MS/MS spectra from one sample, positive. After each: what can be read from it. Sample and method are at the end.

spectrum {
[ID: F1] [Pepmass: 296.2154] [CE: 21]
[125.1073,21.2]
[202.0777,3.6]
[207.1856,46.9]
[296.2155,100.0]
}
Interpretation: Ranked ion formulas (unconfirmed): C16H30N3S+ 0.85. The first would be C16H29N3S as [M+H]+. If C16H30N3S+: main product ions: 207.1856 C13H23N2+, 125.1073 C7H13N2+. RT = 10.8 min

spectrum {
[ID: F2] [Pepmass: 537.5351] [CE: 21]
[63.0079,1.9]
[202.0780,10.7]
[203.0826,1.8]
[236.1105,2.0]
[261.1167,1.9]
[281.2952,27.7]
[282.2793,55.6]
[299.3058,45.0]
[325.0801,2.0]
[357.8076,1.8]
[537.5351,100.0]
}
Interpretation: [M+H]+ of C34H68N2O2; probably N-[2-(hexadecanoylamino)ethyl]hexadecanamide, CCCCCCCCCCCCCCCC(=O)NCCNC(=O)CCCCCCCCCCCCCCC or a near isomer. RT = 10.8 min.
Annotated peaks: 281.2952 = C18H37N2+; 282.2793 = C18H36NO+; 299.3058 = C18H39N2O+; 537.5351 = precursor
Chance of each structure for C34H68N2O2 [M+H]+: N-[2-(hexadecanoylamino)ethyl]hexadecanamide, CCCCCCCCCCCCCCCC(=O)NCCNC(=O)CCCCCCCCCCCCCCC 0.71; 2-hexyl-N-[2-(2-hexyldecanoylamino)ethyl]decanamide, CCCCCCCCC(CCCCCC)C(=O)NCCNC(=O)C(CCCCCC)CCCCCCCC 0.04; none of these 0.25

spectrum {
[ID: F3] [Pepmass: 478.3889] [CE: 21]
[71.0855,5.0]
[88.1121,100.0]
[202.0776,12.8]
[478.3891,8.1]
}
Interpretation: Best ion formula, uncertain: C29H52NO4+. RT = 10.8 min.
Annotated peaks: 71.0855 = C5H11+; 88.1121 = C5H14N+; 478.3891 = precursor

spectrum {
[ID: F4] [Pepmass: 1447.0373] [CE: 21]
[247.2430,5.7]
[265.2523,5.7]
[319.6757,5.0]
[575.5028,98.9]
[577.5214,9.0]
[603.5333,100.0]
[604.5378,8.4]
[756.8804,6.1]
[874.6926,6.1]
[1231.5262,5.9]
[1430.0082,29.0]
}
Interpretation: The ion is C79H150NO17P2+. Much of the strong signal is not assigned to this ion. RT = 10.7 min

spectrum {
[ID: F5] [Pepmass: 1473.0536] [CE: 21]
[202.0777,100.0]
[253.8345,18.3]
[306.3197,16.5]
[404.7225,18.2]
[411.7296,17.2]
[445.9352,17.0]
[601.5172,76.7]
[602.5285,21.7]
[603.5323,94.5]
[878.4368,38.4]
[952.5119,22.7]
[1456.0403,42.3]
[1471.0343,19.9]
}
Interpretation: Best ion formula, uncertain: C81H152NO17P2+. RT = 10.8 min

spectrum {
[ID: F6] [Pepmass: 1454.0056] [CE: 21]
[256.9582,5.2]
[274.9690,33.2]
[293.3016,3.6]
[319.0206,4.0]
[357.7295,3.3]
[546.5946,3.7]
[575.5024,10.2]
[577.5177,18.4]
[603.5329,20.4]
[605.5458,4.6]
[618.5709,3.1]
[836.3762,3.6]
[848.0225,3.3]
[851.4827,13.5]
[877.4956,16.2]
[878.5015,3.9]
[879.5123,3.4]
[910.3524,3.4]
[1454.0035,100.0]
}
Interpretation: Best ion formula, uncertain: C79H148NaO17P2+. This ion alone may not settle the call. RT = 10.9 min

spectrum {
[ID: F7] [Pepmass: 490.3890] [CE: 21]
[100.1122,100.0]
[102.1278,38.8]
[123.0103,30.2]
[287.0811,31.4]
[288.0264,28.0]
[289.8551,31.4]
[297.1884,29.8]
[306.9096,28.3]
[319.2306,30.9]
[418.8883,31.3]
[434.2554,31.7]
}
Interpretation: Best ion formula, uncertain: C30H52NO4+. Much of the strong signal is not assigned to this ion. RT = 10.7 min

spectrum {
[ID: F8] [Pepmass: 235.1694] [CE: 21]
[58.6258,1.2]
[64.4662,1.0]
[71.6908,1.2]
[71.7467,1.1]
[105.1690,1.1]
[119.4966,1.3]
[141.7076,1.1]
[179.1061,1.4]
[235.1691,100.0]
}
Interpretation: The ion is C15H23O2+. This scan alone may not settle the call. RT = 10.8 min

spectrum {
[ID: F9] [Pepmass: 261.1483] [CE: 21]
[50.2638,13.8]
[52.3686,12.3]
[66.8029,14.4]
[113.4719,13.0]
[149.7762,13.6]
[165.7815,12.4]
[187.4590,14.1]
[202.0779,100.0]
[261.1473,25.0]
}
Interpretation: Best ion formula, uncertain: C16H21O3+. This scan alone may not settle the call. Much of the strong signal is not assigned to this ion. RT = 10.8 min

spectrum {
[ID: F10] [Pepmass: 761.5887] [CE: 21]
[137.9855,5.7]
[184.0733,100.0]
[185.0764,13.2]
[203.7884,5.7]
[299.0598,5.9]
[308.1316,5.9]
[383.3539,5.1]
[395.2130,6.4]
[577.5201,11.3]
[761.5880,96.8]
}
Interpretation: [M+H]+ of PC 34:1, C42H82NO8P. What was isolated is the M+1 isotope of that ion. The spectrum may be mixed. RT = 10.7 min

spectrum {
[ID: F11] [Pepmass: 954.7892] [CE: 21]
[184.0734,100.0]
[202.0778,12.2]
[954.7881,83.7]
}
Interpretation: Best ion formula, uncertain: C56H109NO8P+. RT = 10.8 min.
Annotated peaks: 184.0734 = C5H15NO4P+; 954.7881 = precursor

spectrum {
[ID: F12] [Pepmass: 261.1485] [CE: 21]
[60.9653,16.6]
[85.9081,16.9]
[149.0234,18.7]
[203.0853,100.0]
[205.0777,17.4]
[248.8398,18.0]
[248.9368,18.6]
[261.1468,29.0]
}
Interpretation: The ion is C16H21O3+. This ion alone may not settle the call. RT = 10.7 min

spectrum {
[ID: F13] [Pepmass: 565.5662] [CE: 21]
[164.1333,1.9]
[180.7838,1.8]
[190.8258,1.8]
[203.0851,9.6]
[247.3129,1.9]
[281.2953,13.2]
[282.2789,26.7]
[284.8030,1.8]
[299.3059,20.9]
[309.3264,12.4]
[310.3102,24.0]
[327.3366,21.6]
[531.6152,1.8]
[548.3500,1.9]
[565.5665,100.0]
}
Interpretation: [M+H]+ of C36H72N2O2; probably N-[2-(hexadecanoylamino)ethyl]octadecanamide, CCCCCCCCCCCCCCCCCC(=O)NCCNC(=O)CCCCCCCCCCCCCCC or a near isomer. RT = 10.7 min.
Annotated peaks: 281.2953 = C18H37N2+; 282.2789 = C18H36NO+; 299.3059 = C18H39N2O+; 309.3264 = C20H41N2+; 310.3102 = C20H40NO+; 327.3366 = C20H43N2O+; 565.5665 = precursor
Chance of each structure for C36H72N2O2 [M+H]+: N-[2-(hexadecanoylamino)ethyl]octadecanamide, CCCCCCCCCCCCCCCCCC(=O)NCCNC(=O)CCCCCCCCCCCCCCC 0.71; none of these 0.29

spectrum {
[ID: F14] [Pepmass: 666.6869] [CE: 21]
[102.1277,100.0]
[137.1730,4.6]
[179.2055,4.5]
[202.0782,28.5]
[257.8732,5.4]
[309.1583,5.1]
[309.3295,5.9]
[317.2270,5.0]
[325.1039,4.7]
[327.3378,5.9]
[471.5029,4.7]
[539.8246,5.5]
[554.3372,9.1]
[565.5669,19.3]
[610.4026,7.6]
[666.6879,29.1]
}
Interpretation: Ranked ion formulas (unconfirmed): C42H88N3O2+ 0.31. RT = 10.8 min

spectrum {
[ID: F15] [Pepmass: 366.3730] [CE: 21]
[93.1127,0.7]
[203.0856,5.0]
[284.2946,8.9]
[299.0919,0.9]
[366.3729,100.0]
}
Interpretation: Best ion formula, uncertain: C24H48NO+. RT = 10.9 min.
Annotated peaks: 284.2946 = C18H38NO+; 366.3729 = precursor

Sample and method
Source: Homo sapiens; human cytomegalovirus
Mass spectrometer: Thermo Orbitrap Exploris 240
Study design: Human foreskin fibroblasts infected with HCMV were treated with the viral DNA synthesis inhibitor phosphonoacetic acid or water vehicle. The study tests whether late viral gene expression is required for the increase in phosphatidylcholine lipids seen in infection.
Sample metadata: strain: primary human foreskin fibroblasts (HFF); treatment: HCMV infection with phosphonoacetic acid; time: 72 hours post infection; dose: 100 ug/mL; method: positive mode, reversed phase C18; material: cultured primary fibroblast cells
Study: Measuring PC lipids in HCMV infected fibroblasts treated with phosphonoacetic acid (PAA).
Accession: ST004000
